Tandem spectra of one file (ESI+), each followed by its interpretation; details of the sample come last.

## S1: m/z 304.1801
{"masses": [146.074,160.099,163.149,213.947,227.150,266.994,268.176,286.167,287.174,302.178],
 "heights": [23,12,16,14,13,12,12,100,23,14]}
No confident formula. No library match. Observed at 47 s.

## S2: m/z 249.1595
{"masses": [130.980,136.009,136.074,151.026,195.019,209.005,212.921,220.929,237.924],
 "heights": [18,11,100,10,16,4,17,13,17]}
Best ion formula, uncertain: C12H22N2NaO2+. Another ion of the same compound would help confirm this. Observed at 90 s.

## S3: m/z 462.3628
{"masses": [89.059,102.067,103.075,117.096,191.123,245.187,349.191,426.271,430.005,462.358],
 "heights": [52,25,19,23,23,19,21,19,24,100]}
By mass alone: 89.059 C4H9O2+. Possible markers: 89.059 (polyethylene glycol unit). No confident formula. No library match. Observed at 288 s.

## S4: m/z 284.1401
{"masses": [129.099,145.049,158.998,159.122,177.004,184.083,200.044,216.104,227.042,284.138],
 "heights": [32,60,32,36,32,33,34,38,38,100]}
Best ion formula, uncertain: C16H18N3O2+. Much of the strong signal is not assigned to this ion. Observed at 289 s.

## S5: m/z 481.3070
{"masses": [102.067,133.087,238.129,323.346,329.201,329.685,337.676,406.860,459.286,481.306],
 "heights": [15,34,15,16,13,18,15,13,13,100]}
No confident formula. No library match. Observed at 383 s.

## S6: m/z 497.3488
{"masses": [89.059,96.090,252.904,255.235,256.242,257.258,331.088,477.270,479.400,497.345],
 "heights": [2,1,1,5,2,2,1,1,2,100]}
By mass alone: 89.059 C4H9O2+. Possible markers: 89.059 (polyethylene glycol unit). No confident formula. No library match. Observed at 430 s.

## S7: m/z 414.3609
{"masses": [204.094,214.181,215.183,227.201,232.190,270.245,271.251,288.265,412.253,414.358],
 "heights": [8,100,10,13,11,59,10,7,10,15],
 "ion": ["","C12H24NO2+","","C14H27O2+","C12H26NO3+","C16H32NO2+","","","","C24H48NO4+ (precursor)"]}
Best ion formula, uncertain: C24H48NO4+. Confidence 0.56. Observed at 455 s.

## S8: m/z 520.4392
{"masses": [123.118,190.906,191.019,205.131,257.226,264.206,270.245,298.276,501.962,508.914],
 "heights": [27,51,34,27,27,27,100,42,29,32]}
By mass alone: 123.118 C9H15+. No confident formula. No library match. Observed at 543 s.

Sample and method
Organism: Homo sapiens
MS platform: maXis
Sample metadata: material: facial skin swab; method: C18 reverse phase, ESI positive, maXis; extract: ethanol-water 1:1; clinical group: healthy
Dataset: Shiseido skin samples
Repository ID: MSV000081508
